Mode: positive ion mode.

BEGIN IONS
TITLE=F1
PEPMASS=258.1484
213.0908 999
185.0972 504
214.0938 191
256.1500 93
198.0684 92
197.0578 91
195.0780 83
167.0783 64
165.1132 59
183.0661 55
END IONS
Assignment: Losses from the precursor: C2H7N to 213.0908. RT 3.1 min.

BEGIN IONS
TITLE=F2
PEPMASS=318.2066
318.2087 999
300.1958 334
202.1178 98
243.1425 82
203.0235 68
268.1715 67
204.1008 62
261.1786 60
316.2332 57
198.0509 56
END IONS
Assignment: Losses from the precursor: H2O to 300.1958. Tentative formulas, best first: C19H28NO3+ 0.78. Top candidate: [M+H]+ of C19H27NO3. Under C19H28NO3+: fragment formulas: 300.1958 C19H26NO2+, 204.1008 C12H14NO2+. RT 3.4 min.

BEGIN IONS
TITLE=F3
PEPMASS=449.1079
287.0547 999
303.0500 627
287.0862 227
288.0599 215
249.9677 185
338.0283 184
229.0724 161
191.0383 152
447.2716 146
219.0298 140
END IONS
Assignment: Composition C21H21O11+; not identified further. RT 3.5 min.

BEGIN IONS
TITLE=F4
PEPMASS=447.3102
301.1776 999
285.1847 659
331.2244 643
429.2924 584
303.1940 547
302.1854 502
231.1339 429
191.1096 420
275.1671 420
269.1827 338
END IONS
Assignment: Composition C27H43O5+; not identified further. Much of the strong signal is not assigned to this ion. RT 3.7 min.

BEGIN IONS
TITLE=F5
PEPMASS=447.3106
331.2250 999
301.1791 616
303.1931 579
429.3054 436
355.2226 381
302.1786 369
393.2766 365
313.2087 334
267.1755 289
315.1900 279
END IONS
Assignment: Composition C27H43O5+; not identified further. Much of the strong signal is not assigned to this ion. RT 3.7 min.

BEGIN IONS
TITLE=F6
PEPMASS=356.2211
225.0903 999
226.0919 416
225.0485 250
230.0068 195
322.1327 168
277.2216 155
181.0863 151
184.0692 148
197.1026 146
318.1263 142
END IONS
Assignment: Best ion formula, uncertain: C22H30NO3+. Much of the strong signal is not assigned to this ion. RT 4.1 min.

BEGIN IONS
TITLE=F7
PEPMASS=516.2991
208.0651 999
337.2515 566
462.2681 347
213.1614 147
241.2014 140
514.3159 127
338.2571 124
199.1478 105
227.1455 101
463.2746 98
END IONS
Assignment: Composition C26H46NO7S+; not identified further. RT 4.4 min.

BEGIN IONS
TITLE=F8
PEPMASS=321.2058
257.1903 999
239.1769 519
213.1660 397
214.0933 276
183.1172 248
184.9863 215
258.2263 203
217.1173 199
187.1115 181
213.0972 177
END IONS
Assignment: Best ion formula, uncertain: C19H29O4+. Much of the strong signal is not assigned to this ion. RT 4.5 min.

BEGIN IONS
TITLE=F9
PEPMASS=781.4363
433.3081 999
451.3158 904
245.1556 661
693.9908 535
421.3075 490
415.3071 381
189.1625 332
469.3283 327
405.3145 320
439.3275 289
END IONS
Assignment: Composition C41H65O14+; not identified further. RT 4.5 min.

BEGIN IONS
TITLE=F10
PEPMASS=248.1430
248.1444 999 C18H18N+ precursor
170.0970 759 C12H12N+
232.1127 620 C17H14N+
233.1182 523
217.0896 226
234.1185 184
218.0928 155
171.0993 153
220.0989 88
177.0384 72
END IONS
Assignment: C18H18N+; most likely C18H17N as [M+H]+. No structure assigned. This scan alone may not settle the call. Confidence 0.76. RT 4.7 min.

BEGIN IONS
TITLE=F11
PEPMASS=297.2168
195.1492 999 C11H19N2O+
178.1241 365
211.0627 163
279.2006 139
196.1516 125
238.1675 113 C13H22N2O2+•
245.0974 94
261.0865 88
240.0998 85
180.9569 72
END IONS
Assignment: C16H29N2O3+; most likely C16H28N2O3 as [M+H]+. No structure assigned. This scan alone may not settle the call. Confidence 0.75. RT 4.7 min.

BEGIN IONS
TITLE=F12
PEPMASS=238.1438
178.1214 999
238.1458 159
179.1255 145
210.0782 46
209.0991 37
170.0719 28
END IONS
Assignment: Composition C13H20NO3+; not identified further. This scan alone may not settle the call. RT 4.9 min.

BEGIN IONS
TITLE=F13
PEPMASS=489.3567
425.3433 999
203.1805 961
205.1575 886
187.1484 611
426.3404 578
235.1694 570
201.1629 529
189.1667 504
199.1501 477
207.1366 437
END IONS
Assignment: Composition C30H49O5+; not identified further. RT 5.1 min.

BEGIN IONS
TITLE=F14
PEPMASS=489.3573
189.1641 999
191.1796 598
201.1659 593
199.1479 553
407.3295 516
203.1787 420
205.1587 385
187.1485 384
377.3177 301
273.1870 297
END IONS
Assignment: Composition C30H49O5+; not identified further. RT 5.1 min.

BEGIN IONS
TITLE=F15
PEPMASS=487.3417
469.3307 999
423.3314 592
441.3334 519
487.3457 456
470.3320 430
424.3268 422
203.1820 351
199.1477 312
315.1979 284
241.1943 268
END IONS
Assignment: Composition C30H47O5+; not identified further. RT 5.2 min.

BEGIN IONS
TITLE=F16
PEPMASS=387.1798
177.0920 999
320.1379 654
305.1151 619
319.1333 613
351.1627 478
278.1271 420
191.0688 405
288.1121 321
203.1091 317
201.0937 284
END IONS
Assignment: Best ion formula, uncertain: C22H27O6+. This scan alone may not settle the call. RT 5.2 min.

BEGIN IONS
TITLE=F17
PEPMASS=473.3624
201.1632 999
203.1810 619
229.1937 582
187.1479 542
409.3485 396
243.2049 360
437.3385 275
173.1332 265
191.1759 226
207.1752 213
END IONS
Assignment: Composition C30H49O4+; not identified further. RT 5.3 min.

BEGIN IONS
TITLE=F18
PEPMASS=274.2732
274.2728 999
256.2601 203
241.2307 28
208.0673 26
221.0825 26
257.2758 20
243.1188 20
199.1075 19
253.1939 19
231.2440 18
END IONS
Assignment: Composition C16H36NO2+; not identified further. This scan alone may not settle the call. RT 5.3 min.

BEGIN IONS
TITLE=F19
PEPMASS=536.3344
184.0736 999 C5H15NO4P+
518.3232 290 C26H49NO7P+
185.0773 130
500.3285 82
232.1095 65 C10H19NO3P+
335.0359 65
239.1722 61
417.1200 56
279.0440 55
385.1125 53
END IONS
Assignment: C26H51NO8P+; most likely C26H50NO8P as [M+H]+. No structure assigned. Likely class: Glycerophospholipids. Confidence 0.78. RT 5.3 min.

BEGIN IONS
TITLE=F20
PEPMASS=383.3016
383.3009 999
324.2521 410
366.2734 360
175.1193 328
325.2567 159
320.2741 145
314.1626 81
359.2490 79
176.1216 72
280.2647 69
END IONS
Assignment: Best ion formula, uncertain: C20H39N4O3+. RT 5.4 min.

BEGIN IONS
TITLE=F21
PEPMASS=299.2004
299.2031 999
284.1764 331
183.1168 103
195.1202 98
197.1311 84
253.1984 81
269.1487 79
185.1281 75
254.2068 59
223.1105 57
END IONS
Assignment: Tentative formulas, best first: C20H27O2+ 0.38. RT 5.5 min.

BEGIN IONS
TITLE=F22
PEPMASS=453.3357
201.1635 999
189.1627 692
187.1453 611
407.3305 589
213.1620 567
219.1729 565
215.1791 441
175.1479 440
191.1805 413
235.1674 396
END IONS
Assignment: Composition C30H45O3+; not identified further. This scan alone may not settle the call. RT 5.6 min.

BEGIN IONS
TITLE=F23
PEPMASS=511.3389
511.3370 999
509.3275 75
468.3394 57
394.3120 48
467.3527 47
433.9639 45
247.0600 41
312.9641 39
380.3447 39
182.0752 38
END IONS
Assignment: Best ion formula, uncertain: C30H48NaO5+. RT 5.6 min.

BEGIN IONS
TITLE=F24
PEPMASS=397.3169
397.3165 999 C21H41N4O3+ precursor
338.2693 528 C20H36NO3+
380.2924 176
175.1192 166 C6H15N4O2+
339.2745 87
337.2850 77 C20H37N2O2+
205.1979 59
293.2972 44
381.2948 44
294.2768 39
END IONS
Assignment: Best ion formula, uncertain: C21H41N4O3+. This ion alone may not settle the call. Confidence 0.52. RT 5.7 min.

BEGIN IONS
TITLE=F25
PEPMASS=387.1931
331.1296 999 C15H24O6P+
175.0159 986 C6H8O4P+
275.0683 349 C11H16O6P+
231.0773 259 C10H16O4P+
227.0481 139
276.0722 67
332.1324 52
187.0164 46
176.0173 45
369.2496 40
END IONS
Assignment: Best ion formula, uncertain: C19H32O6P+. Confidence 0.66. RT 5.7 min.
Possible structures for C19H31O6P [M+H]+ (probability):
CC(C)(C)c1ccc(OP2(=O)OCC(CO)(CO)CO2)c(C(C)(C)C)c1 (in silico) 0.18
other 0.82

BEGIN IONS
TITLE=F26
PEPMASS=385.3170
385.3167 999 C20H41N4O3+ precursor
326.2684 686 C19H36NO3+
368.2892 364 C20H38N3O3+
175.1204 260
325.2848 109 C19H37N2O2+
327.2732 104
228.2313 102 C14H30NO+
369.2959 68
282.2794 58 C18H36NO+
383.2998 49
END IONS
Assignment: Tentatively C14:0 N-Acyl Arginine, CCCCCCCCCCCCCC(=O)NC(CCCN=C(N)N)C(=O)O or a related isomer (C20H40N4O3, [M+H]+). Likely class: Carboxylic acids and derivatives. Confidence 0.56. RT 5.8 min.

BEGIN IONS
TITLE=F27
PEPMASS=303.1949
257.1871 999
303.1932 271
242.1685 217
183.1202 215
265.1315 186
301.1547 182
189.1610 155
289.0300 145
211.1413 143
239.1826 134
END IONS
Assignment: Composition C19H27O3+; not identified further. This scan alone may not settle the call. Much of the strong signal is not assigned to this ion. RT 5.8 min.

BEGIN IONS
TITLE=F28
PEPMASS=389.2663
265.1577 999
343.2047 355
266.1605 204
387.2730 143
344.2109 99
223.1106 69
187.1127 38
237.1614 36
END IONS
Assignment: Best ion formula, uncertain: C27H34NO+. The selected precursor is its M+1 isotope peak. Confidence 0.67. RT 5.9 min.

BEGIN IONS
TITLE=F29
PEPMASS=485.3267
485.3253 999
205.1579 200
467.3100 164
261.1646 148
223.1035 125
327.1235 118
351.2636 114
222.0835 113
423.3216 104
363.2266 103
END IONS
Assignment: Best ion formula, uncertain: C30H45O5+. RT 5.9 min.

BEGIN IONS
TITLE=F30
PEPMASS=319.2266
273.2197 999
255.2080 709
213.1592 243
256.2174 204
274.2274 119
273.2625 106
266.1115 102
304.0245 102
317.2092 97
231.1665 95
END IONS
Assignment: Composition C20H31O3+; not identified further. This scan alone may not settle the call. RT 6.0 min.

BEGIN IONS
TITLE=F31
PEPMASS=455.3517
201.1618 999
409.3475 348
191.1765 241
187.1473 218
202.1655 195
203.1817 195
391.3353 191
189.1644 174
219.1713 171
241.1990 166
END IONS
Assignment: Composition C30H47O3+; not identified further. RT 6.1 min.

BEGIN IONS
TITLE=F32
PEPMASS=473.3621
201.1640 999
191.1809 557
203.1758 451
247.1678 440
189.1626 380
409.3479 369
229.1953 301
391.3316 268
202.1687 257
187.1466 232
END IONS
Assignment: Composition C30H49O4+; not identified further. This scan alone may not settle the call. RT 6.1 min.

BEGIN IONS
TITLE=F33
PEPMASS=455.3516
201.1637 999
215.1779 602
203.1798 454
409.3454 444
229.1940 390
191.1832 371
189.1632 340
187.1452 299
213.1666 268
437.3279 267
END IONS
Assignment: Composition C30H47O3+; not identified further. Much of the strong signal is not assigned to this ion. RT 6.1 min.

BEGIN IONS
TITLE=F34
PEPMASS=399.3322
399.3322 999 C21H43N4O3+ precursor
340.2831 518
382.3045 220 C21H40N3O3+
175.1194 85 C6H15N4O2+
341.2853 82
296.2952 76 C19H38NO+
339.3015 74 C20H39N2O2+
242.2497 68
383.3106 53
321.2906 32 C20H37N2O+
END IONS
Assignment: C21H43N4O3+; most likely C21H42N4O3 as [M+H]+. No structure assigned. Confidence 0.80. RT 6.1 min.

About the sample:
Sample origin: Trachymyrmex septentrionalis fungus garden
Acquired on: maXis
Material: fungus garden
Method: C18 reversed phase, ESI, maXis Q-TOF
Extract: dichloromethane/methanol
Title: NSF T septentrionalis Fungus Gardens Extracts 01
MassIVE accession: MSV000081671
